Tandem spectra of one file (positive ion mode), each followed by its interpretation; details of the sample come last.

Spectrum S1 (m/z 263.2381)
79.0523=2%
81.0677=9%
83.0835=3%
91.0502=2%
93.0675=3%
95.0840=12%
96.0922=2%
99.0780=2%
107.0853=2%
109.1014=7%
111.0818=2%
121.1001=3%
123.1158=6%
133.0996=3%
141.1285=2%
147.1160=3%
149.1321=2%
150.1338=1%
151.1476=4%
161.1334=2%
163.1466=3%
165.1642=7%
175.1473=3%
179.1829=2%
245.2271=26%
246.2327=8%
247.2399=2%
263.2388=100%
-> Precursor loses H2O to 245.2271. Low-mass fragments fit 165.1642 C12H21+, 151.1476 C11H19+, 149.1321 C11H17+, 147.1160 C11H15+, 109.1014 C8H13+, 107.0853 C8H11+. Formula: undetermined. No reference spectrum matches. tR 552 s.

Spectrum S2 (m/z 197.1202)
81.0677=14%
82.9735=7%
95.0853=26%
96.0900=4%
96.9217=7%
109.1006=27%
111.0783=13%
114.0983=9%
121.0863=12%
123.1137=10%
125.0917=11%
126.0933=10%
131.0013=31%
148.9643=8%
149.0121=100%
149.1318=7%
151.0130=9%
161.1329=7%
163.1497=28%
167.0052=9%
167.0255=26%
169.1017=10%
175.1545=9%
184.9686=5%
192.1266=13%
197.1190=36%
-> Low-mass fragments fit 121.0863 C5H13O3+. Formula: undetermined. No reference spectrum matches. tR 548 s.

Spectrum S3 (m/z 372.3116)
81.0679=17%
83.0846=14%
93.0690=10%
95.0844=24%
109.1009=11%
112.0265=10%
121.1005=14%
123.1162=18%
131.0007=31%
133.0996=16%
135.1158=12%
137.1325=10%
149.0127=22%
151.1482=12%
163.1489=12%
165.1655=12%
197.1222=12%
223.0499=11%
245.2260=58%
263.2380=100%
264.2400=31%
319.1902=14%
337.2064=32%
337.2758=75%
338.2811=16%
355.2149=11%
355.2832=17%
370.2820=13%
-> Ion formula C21H42NO4+; adduct and structure open. This scan alone may not settle the call. tR 545 s.

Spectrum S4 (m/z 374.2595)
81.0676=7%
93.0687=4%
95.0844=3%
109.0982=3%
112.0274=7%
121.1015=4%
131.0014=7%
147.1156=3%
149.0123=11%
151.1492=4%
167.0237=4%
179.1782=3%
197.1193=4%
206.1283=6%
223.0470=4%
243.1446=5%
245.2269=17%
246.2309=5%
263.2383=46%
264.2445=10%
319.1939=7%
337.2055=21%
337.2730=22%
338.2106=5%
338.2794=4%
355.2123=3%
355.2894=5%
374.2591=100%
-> Low-mass fragments fit 121.1015 C9H13+. Formula: undetermined. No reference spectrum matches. tR 543 s.

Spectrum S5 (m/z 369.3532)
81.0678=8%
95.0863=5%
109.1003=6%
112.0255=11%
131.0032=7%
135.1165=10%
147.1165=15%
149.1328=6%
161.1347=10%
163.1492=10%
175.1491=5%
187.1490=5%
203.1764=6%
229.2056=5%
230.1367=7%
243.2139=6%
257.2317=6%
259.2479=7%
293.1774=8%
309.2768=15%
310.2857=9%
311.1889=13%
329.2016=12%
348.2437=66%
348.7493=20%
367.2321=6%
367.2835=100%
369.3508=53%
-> Best ion formula, uncertain: C27H45+. This scan alone may not settle the call. Much of the strong signal is not assigned to this ion. tR 536 s.

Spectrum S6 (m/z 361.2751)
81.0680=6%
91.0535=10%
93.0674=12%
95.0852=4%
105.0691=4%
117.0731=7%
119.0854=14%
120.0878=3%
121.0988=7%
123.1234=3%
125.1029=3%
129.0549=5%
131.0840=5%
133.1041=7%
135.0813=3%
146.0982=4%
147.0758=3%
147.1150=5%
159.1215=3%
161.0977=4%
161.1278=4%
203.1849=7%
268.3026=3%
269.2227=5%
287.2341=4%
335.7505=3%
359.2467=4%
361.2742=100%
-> Ion formula C23H37O3+; adduct and structure open. tR 549 s.

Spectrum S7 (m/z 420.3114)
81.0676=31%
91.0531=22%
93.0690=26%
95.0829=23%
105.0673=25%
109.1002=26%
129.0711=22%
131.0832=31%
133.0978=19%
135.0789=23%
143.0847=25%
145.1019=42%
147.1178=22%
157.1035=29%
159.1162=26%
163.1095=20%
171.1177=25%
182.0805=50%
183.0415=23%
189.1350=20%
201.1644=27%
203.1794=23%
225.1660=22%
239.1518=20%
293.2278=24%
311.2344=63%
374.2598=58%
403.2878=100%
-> Best ion formula, uncertain: C25H42NO4+. tR 548 s.

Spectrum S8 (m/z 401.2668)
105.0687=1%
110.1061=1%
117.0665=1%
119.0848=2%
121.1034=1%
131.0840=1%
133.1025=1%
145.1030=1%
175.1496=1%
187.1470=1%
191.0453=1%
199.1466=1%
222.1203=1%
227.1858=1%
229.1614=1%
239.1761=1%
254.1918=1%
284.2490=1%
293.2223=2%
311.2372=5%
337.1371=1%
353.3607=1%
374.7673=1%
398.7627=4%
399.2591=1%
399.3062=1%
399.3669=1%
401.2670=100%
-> Best ion formula, uncertain: C23H38NaO4+. tR 546 s.

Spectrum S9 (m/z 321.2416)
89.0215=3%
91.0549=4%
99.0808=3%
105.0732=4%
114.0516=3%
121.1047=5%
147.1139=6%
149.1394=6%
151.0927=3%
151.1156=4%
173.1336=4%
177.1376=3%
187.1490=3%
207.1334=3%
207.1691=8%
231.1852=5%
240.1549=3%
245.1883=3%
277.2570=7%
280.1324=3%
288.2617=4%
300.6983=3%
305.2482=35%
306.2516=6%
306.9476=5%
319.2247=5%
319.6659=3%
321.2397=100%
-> Best ion formula, uncertain: C20H33O3+. This scan alone may not settle the call. tR 535 s.

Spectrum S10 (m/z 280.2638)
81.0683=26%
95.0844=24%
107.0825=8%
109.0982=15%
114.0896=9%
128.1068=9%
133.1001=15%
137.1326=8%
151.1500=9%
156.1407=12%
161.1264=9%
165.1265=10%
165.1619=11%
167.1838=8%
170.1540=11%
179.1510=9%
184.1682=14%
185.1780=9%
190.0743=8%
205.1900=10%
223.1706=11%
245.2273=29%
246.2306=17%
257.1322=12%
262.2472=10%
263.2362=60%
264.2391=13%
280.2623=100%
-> A weak lead: FA 18:2 amide, C18H33NO, [M+H]+. tR 538 s.

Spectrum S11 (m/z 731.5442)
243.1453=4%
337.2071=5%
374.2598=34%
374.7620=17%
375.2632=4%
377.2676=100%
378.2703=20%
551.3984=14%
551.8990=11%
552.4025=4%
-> Ion formula C42H76NaO8+; adduct and structure open. This scan alone may not settle the call. (p = 0.92). tR 543 s.
Peak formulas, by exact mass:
  m/z 374.2598 C27H34O+•
  m/z 377.2676 C23H37O4+

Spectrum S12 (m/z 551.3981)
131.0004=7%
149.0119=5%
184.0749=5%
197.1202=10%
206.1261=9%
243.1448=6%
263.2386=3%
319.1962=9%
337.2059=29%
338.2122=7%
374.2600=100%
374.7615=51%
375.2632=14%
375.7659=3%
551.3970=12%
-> Best ion formula, uncertain: C31H56N2O4P+. Another ion of the same compound would help confirm this. (p = 0.86). tR 554 s.
Peak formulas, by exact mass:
  m/z 184.0749 C12H10NO+
  m/z 551.3970 C31H56N2O4P+ (precursor)

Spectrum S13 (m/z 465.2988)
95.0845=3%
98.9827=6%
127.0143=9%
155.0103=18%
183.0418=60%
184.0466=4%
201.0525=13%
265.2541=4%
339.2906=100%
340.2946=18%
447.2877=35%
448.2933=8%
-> Ion C23H46O7P+, likely [M+H]+ of C23H45O7P; structure open. This scan alone may not settle the call. (p = 0.74). tR 549 s.
Peak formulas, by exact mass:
  m/z 127.0143 C2H8O4P+
  m/z 155.0103 C3H8O5P+
  m/z 183.0418 C5H12O5P+
  m/z 201.0525 C5H14O6P+
  m/z 447.2877 C23H44O6P+ (H2O lost)
Candidates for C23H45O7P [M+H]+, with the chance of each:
  CCCCCCCCC=CCCCCCCCC(=O)OCC(O)COP(=O)(O)OCC: 0.27
  CCCCCCCCC=CCCCCCCCC(=O)OCC(O)COP(=O)(OC)OC: 0.12
  CCCCCCCCCCCCCCCC=CC(=O)OCC(O)COP(=O)(O)OCC: 0.03
  none of these: 0.58

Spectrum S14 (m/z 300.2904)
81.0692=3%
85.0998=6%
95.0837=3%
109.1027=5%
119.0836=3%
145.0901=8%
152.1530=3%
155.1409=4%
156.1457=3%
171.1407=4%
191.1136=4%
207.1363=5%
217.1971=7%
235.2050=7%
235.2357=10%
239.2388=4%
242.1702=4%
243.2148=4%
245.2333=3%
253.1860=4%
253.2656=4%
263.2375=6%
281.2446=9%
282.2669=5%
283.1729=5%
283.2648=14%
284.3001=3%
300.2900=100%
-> Best ion formula, uncertain: C18H38NO2+. tR 535 s.

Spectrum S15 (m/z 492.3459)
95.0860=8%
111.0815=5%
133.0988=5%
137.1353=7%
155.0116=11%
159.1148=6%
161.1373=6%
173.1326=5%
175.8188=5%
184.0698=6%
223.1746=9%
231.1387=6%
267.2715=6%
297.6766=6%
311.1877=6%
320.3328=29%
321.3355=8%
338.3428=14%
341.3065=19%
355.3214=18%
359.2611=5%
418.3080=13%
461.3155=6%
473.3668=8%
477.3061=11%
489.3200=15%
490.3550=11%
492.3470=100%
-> Low-mass fragments fit 173.1326 C13H17+, 95.0860 C7H11+. Formula: undetermined. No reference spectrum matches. tR 536 s.

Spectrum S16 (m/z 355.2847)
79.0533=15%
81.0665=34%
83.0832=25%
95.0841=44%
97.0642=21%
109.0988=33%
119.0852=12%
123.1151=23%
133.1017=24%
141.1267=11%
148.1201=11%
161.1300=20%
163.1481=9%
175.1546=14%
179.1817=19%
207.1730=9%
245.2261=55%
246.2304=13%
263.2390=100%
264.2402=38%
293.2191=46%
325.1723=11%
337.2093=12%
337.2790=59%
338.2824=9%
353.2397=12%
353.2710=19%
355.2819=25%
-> Ion formula C21H39O4+; adduct and structure open. tR 540 s.

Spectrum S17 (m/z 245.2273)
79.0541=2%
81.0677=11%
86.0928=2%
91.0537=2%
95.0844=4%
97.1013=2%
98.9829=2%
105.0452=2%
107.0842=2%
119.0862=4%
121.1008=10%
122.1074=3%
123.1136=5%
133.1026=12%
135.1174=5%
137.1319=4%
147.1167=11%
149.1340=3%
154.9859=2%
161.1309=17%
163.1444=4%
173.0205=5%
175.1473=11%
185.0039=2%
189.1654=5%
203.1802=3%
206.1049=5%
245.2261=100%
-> Ion formula C18H29+; adduct and structure open. This scan alone may not settle the call. tR 554 s.

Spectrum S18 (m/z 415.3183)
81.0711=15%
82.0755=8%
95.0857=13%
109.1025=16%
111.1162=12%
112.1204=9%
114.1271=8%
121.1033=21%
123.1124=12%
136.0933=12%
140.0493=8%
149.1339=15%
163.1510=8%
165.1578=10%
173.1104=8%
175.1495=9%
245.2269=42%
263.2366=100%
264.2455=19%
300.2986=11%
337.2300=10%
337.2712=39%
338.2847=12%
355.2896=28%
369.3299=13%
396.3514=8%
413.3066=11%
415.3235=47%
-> Precursor loses C6H6 to 337.2712. Low-mass fragments fit 114.1271 C7H16N+, 111.1162 C8H15+, 95.0857 C7H11+. Formula: undetermined. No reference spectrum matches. tR 555 s.

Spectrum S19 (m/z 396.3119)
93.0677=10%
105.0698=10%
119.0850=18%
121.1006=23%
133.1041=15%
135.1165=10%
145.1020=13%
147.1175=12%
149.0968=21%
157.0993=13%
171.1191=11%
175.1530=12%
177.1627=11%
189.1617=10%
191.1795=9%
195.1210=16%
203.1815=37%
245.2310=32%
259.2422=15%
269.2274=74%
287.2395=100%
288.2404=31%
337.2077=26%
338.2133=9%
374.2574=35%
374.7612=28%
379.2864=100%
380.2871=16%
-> Ion formula C23H42NO4+; adduct and structure open. This scan alone may not settle the call. tR 549 s.

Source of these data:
Sample origin: Mus musculus
Instrument: maXis
Preparation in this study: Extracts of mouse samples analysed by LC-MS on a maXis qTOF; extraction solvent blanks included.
Data set: Steatohepatitis progresses to cancer via immunosuppression of HCC
Keywords: HCC, NAFLD, NASH
Accession: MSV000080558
